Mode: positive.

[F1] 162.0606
89.043 (rel. 204) C4H9S+
90.046 (rel. 11)
92.054 (rel. 27) C3H10NS+
94.070 (rel. 30)
95.053 (rel. 10)
105.049 (rel. 13)
107.052 (rel. 10)
116.053 (rel. 452) C5H10NS+
117.038 (rel. 11)
117.059 (rel. 27)
120.049 (rel. 55) C4H10NOS+
129.049 (rel. 15)
134.064 (rel. 55) C5H12NOS+
144.048 (rel. 243) C6H10NOS+
145.052 (rel. 18)
162.059 (rel. 1000) C6H12NO2S+ precursor
What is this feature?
Ion C6H12NO2S+, likely [M+H]+ of C6H11NO2S; structure open. (p = 0.85). tR 205 s.

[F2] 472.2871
72.086 (rel. 89)
107.054 (rel. 91)
137.064 (rel. 244)
205.137 (rel. 163)
206.121 (rel. 1000)
207.125 (rel. 153)
220.137 (rel. 80) C13H18NO2+
235.147 (rel. 191) C13H19N2O2+
236.132 (rel. 990)
237.135 (rel. 153)
276.210 (rel. 129)
277.195 (rel. 181)
294.220 (rel. 117) C16H28N3O2+
306.220 (rel. 147) C17H28N3O2+
307.206 (rel. 175)
324.231 (rel. 106)
455.257 (rel. 168) C26H35N2O5+
472.282 (rel. 679) C26H38N3O5+ precursor
What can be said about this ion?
Best ion formula, uncertain: C26H38N3O5+. This scan alone may not settle the call. (p = 0.58). tR 208 s.

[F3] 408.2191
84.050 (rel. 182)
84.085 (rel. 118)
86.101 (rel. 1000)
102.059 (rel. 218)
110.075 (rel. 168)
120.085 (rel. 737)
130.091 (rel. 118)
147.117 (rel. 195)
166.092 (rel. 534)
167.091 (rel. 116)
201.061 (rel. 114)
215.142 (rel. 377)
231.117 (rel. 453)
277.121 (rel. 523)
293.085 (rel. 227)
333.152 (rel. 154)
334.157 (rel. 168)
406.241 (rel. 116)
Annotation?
Best ion formula, uncertain: C20H30N3O6+. This scan alone may not settle the call. Much of the strong signal is not assigned to this ion. tR 212 s.

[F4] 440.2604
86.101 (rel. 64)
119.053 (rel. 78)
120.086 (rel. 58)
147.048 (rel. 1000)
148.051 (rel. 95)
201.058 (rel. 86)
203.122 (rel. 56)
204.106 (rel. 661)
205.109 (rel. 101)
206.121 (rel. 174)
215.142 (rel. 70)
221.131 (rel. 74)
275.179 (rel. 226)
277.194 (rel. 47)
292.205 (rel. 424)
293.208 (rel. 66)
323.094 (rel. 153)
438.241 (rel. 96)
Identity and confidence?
Best ion formula, uncertain: C25H34N3O4+. This scan alone may not settle the call. Much of the strong signal is not assigned to this ion. tR 216 s.

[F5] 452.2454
86.101 (rel. 97)
100.080 (rel. 312)
101.082 (rel. 22)
120.086 (rel. 51)
128.075 (rel. 25)
146.085 (rel. 1000)
147.088 (rel. 85)
156.070 (rel. 63)
166.090 (rel. 30)
169.137 (rel. 32)
213.164 (rel. 66) C16H21+
229.158 (rel. 28)
239.179 (rel. 40) C13H23N2O2+
241.156 (rel. 57) C12H21N2O3+
259.169 (rel. 230)
260.172 (rel. 42)
279.174 (rel. 26)
What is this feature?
Ion C22H34N3O7+, likely [M+H]+ of C22H33N3O7; structure open. Class: Carboxylic acids and derivatives. (p = 0.88). tR 217 s.

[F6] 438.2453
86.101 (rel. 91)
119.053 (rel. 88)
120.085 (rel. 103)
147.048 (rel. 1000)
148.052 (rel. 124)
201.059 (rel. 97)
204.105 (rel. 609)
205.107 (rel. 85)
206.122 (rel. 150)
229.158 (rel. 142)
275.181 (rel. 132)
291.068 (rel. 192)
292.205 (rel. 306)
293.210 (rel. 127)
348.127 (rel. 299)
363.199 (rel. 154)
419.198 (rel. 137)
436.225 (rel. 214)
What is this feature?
Best ion formula, uncertain: C25H32N3O4+. This scan alone may not settle the call. Much of the strong signal is not assigned to this ion. tR 217 s.

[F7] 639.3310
116.075 (rel. 380)
120.085 (rel. 246)
218.106 (rel. 289)
236.116 (rel. 423)
251.142 (rel. 216) C13H19N2O3+
263.143 (rel. 1000)
265.158 (rel. 393)
279.137 (rel. 317) C14H19N2O4+
293.153 (rel. 323)
295.168 (rel. 617)
313.179 (rel. 631)
323.163 (rel. 443)
331.189 (rel. 433)
341.174 (rel. 324)
349.200 (rel. 223)
359.185 (rel. 211)
440.220 (rel. 219)
470.231 (rel. 224)
Identity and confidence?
Ion C30H47N4O11+, likely [M+H]+ of C30H46N4O11; structure open. This scan alone may not settle the call. (p = 0.72). tR 218 s.
Structure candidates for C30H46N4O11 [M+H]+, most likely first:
- 0.07 CC(C)CC(NC(=O)C(NCC(=O)C(O)C(O)C(O)CO)C(C)O)C(=O)NC(Cc1ccccc1)C(=O)N1CCCC1C(=O)O (in silico)
- 0.06 CCC(C)C(NC(=O)C(NCC(=O)C(O)C(O)C(O)CO)C(C)O)C(=O)NC(Cc1ccccc1)C(=O)N1CCCC1C(=O)O (in silico)
- 0.87 none of these

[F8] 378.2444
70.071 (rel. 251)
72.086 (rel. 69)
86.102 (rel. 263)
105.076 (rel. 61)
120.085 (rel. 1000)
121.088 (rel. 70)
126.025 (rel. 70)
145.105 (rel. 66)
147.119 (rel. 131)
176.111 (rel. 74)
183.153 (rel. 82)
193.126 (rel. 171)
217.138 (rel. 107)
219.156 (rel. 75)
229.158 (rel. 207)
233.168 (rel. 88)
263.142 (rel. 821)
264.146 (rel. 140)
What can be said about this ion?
Best ion formula, uncertain: C20H32N3O4+. Much of the strong signal is not assigned to this ion. tR 223 s.

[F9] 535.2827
86.066 (rel. 58)
86.101 (rel. 141)
116.075 (rel. 442)
120.085 (rel. 466)
130.090 (rel. 107)
132.070 (rel. 612)
136.080 (rel. 63)
159.095 (rel. 53)
225.163 (rel. 269) C17H21+
243.173 (rel. 85) C12H23N2O3+
245.153 (rel. 1000) C11H21N2O4+
246.156 (rel. 136)
253.158 (rel. 175)
263.142 (rel. 633) C14H19N2O3+
264.145 (rel. 104)
273.147 (rel. 375) C12H21N2O5+
274.148 (rel. 50)
533.262 (rel. 72)
Annotation?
Ion C26H39N4O8+, likely [M+H]+ of C26H38N4O8; structure open. Class: Polypeptides. This scan alone may not settle the call. (p = 0.83). tR 224 s.

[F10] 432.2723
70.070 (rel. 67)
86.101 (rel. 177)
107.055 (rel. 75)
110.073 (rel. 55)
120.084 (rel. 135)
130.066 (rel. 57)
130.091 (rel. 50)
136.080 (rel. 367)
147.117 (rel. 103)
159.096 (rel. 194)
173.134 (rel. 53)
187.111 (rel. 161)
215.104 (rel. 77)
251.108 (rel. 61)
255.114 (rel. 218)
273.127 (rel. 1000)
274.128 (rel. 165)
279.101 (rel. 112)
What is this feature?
Unknown. tR 225 s.

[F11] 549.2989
86.102 (rel. 58)
100.080 (rel. 139)
116.074 (rel. 298)
120.085 (rel. 263)
144.106 (rel. 36)
146.085 (rel. 1000)
147.089 (rel. 86)
159.095 (rel. 40)
239.178 (rel. 230) C13H23N2O2+
241.158 (rel. 53) C12H21N2O3+
259.169 (rel. 686)
260.171 (rel. 109)
263.142 (rel. 474)
264.145 (rel. 83)
267.173 (rel. 96) C14H23N2O3+
287.163 (rel. 340) C13H23N2O5+
288.166 (rel. 66)
434.231 (rel. 55) C22H32N3O6+
What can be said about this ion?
Best ion formula, uncertain: C27H41N4O8+. (p = 0.63). tR 226 s.

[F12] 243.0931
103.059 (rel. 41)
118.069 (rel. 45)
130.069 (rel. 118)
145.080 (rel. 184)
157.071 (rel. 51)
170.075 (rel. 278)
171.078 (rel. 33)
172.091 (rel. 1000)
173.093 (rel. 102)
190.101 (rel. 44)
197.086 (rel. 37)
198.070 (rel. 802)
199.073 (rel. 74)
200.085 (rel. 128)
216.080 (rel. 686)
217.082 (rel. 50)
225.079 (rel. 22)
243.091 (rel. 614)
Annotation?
Best ion formula, uncertain: C17H11N2+. May be an in-source fragment. Much of the strong signal is not assigned to this ion. tR 228 s.

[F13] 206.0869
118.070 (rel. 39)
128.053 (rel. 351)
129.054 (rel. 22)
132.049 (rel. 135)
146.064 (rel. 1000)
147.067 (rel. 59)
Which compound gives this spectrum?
Tentative formulas, best first: C8H16NO3S+, score 0.54. Top candidate: [M+H]+ of C8H15NO3S. Assuming C8H16NO3S+: fragment formulas: 146.064 C6H12NOS+, 132.049 C5H10NOS+, 128.053 C6H10NS+. tR 229 s.

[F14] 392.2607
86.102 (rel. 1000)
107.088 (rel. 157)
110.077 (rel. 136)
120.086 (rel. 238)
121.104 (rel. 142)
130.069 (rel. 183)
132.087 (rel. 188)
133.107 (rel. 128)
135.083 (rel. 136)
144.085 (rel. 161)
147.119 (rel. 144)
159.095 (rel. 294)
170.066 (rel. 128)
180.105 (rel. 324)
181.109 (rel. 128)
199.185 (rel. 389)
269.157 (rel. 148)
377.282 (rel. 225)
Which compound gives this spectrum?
Unknown. tR 232 s.

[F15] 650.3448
100.080 (rel. 112)
116.074 (rel. 176)
120.085 (rel. 120)
136.080 (rel. 105)
213.164 (rel. 100) C16H21+
229.122 (rel. 174)
229.160 (rel. 90) C16H21O+
247.132 (rel. 1000) C10H19N2O5+
248.135 (rel. 193)
263.143 (rel. 440)
274.143 (rel. 221)
316.192 (rel. 104) C19H26NO3+
342.204 (rel. 150) C16H28N3O5+
360.216 (rel. 586)
361.217 (rel. 108)
370.204 (rel. 94) C22H28NO4+
388.214 (rel. 214) C22H30NO5+
535.277 (rel. 136) C26H39N4O8+
What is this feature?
Ion C31H48N5O10+, likely [M+H]+ of C31H47N5O10; structure open. Class: Carboxylic acids and derivatives. (p = 0.79). tR 232 s.

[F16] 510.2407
86.102 (rel. 177)
110.076 (rel. 209)
120.084 (rel. 362)
184.080 (rel. 148)
185.168 (rel. 108)
187.151 (rel. 107) C14H19+
201.126 (rel. 226) C9H17N2O3+
206.122 (rel. 155)
215.133 (rel. 141)
229.124 (rel. 154) C15H17O2+
229.159 (rel. 190)
260.060 (rel. 155) C14H11KN3+
273.170 (rel. 172)
331.209 (rel. 161) C24H27O+
357.228 (rel. 441)
358.231 (rel. 157)
376.146 (rel. 155)
510.236 (rel. 1000) C26H37KN3O5+ precursor
Identity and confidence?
Best ion formula, uncertain: C26H37KN3O5+. This ion alone may not settle the call. (p = 0.66). tR 234 s.

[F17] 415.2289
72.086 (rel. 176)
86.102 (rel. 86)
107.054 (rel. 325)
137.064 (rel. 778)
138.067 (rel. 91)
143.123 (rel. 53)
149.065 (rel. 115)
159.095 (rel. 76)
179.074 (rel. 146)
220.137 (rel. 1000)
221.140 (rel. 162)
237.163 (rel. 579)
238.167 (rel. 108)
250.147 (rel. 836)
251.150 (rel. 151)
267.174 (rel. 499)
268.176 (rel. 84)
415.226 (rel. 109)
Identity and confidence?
Best ion formula, uncertain: C23H31N2O5+. This scan alone may not settle the call. tR 235 s.

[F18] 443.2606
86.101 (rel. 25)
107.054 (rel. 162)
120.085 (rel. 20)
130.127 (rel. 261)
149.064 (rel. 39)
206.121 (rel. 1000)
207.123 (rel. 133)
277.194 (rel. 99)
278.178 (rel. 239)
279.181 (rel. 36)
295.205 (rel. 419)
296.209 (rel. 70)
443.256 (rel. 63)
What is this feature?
Best ion formula, uncertain: C25H35N2O5+. This scan alone may not settle the call. Much of the strong signal is not assigned to this ion. tR 235 s.

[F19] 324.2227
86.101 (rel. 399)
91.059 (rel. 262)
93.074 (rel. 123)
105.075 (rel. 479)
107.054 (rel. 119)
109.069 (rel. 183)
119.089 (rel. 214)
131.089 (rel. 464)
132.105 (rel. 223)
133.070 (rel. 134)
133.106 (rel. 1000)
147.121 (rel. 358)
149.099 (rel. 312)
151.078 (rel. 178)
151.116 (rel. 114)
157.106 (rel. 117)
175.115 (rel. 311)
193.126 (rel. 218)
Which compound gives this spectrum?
Tentative formulas, best first: C15H34NO4S+, score 0.15. tR 235 s.

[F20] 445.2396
72.086 (rel. 76)
137.064 (rel. 762)
138.067 (rel. 73)
179.074 (rel. 138)
249.162 (rel. 21)
250.147 (rel. 1000) C14H20NO3+
251.150 (rel. 170)
267.174 (rel. 646)
268.176 (rel. 105)
445.235 (rel. 69) C24H33N2O6+ precursor
Which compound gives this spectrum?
Ion C24H33N2O6+, likely [M+H]+ of C24H32N2O6; structure open. This scan alone may not settle the call. (p = 0.72). tR 239 s.
Structure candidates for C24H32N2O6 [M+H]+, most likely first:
- 0.43 JBIR-94, COc1cc(CCC(=O)NCCCCNC(=O)CCc2ccc(O)c(OC)c2)ccc1O
- 0.57 none of these

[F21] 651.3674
212.132 (rel. 205)
229.158 (rel. 284)
264.126 (rel. 652) C14H18NO4+
282.136 (rel. 422) C14H20NO5+
311.178 (rel. 520) C19H23N2O2+
339.173 (rel. 409) C20H23N2O3+
341.188 (rel. 687) C20H25N2O3+
359.199 (rel. 1000) C20H27N2O4+
360.203 (rel. 272)
369.184 (rel. 493) C21H25N2O4+
377.210 (rel. 415) C20H29N2O5+
387.194 (rel. 674) C21H27N2O5+
388.198 (rel. 184)
405.204 (rel. 252)
452.257 (rel. 309)
482.267 (rel. 320)
500.278 (rel. 296) C27H38N3O6+
597.330 (rel. 218) C32H45N4O7+
Which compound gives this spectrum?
Ion C32H51N4O10+, likely [M+H]+ of C32H50N4O10; structure open. This scan alone may not settle the call. (p = 0.83). tR 241 s.
Structure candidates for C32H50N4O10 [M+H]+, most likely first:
- 0.14 CC(C)CC(NC(=O)C(Cc1ccccc1)NCC(=O)C(O)C(O)C(O)CO)C(=O)NC(CC(C)C)C(=O)N1CCCC1C(=O)O (in silico)
- 0.86 none of these

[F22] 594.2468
126.026 (rel. 156)
208.068 (rel. 234)
227.146 (rel. 130)
229.162 (rel. 49)
253.162 (rel. 108)
317.229 (rel. 115)
335.240 (rel. 763)
336.244 (rel. 213)
352.159 (rel. 58)
353.250 (rel. 221)
354.254 (rel. 60)
378.176 (rel. 57)
460.254 (rel. 664)
461.256 (rel. 194)
478.264 (rel. 1000)
479.267 (rel. 328)
480.264 (rel. 76)
496.277 (rel. 48) C26H42NO6S+
Best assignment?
Ion C26H44NO10S2+, likely [M+H]+ of C26H43NO10S2; structure open. Class: Steroids and steroid derivatives. (p = 0.86). tR 243 s.
Structure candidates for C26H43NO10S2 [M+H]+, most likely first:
- 0.04 CC(CCC(=O)NCCS(=O)(=O)O)C1CCC2C3C(=O)CC4CC(OS(=O)(=O)O)CCC4(C)C3CC(O)C12C (in silico)
- 0.03 CC(CCC(=O)NCCS(=O)(=O)O)C1CCC2C3C(OS(=O)(=O)O)CC4CC(=O)CCC4(C)C3CC(O)C12C (in silico)
- 0.03 CC(CCC(=O)NCCS(=O)(=O)O)C1CCC2C3C(O)CC4CC(=O)CCC4(C)C3CC(OS(=O)(=O)O)C12C (in silico)
- 0.90 none of these

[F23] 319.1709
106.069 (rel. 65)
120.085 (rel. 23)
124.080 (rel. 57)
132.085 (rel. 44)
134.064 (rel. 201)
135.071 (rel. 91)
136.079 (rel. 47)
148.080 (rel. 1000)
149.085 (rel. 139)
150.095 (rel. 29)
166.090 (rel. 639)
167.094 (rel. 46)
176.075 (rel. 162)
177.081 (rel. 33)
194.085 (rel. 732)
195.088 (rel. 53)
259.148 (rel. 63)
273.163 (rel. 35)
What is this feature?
Tentative formulas, best first: C14H27N2O4S+, score 0.53. Top candidate: [M+H]+ of C14H26N2O4S. Assuming C14H27N2O4S+: peaks explained: 259.148 C12H23N2O2S+, 194.085 C7H16NO3S+, 176.075 C7H14NO2S+, 166.090 C6H16NO2S+, 148.080 C6H14NOS+, 136.079 C5H14NOS+, 134.064 C5H12NOS+, 132.085 C6H14NS+, 106.069 C4H12NS+. tR 244 s.

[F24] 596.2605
126.026 (rel. 143)
159.121 (rel. 34)
199.152 (rel. 53) C12H23S+
208.067 (rel. 118)
209.136 (rel. 45)
213.167 (rel. 53)
227.147 (rel. 114) C13H23OS+
227.183 (rel. 41)
319.245 (rel. 141)
320.249 (rel. 41)
335.239 (rel. 38)
337.255 (rel. 439)
338.259 (rel. 128)
462.269 (rel. 1000)
463.273 (rel. 310)
464.271 (rel. 75)
478.264 (rel. 53)
480.280 (rel. 85)
Best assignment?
Tentatively 3-Sulfocholyltaurine, CC(CCC(=O)NCCS(=O)(=O)O)C1CCC2C3C(O)CC4CC(OS(=O)(=O)O)CCC4(C)C3CC(O)C12C or a related isomer (C26H45NO10S2, [M+H]+). Class: Steroids and steroid derivatives. (p = 0.53). tR 247 s.
Structure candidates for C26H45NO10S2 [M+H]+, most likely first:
- 0.40 3-Sulfocholyltaurine, CC(CCC(=O)NCCS(=O)(=O)O)C1CCC2C3C(O)CC4CC(OS(=O)(=O)O)CCC4(C)C3CC(O)C12C
- 0.13 CC(CCC(=O)NCCS(=O)(=O)O)C1CCC2C3C(OS(=O)(=O)O)CC4CC(O)CCC4(C)C3CC(O)C12C
- 0.06 CC(CCC(=O)NCCS(=O)(=O)O)C1CCC2C3C(OS(=O)(=O)O)C(O)C4CC(O)CCC4(C)C3CCC12C
- 0.41 none of these

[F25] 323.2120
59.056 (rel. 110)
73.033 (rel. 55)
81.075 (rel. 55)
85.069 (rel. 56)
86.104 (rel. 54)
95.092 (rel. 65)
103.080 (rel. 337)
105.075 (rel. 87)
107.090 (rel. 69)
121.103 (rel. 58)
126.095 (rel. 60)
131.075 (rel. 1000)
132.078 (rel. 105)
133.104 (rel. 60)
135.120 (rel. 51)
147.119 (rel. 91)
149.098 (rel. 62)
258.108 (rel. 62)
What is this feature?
Unknown. tR 247 s.

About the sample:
MS platform: impact
Preparation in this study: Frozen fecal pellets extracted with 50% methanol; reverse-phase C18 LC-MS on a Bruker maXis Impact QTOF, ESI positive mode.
Run type: pooled QC
Method: LC-MS C18 positive ESI, maXis Impact
Tags: Chagas, fecal, Trypanosoma cruzi
Accession: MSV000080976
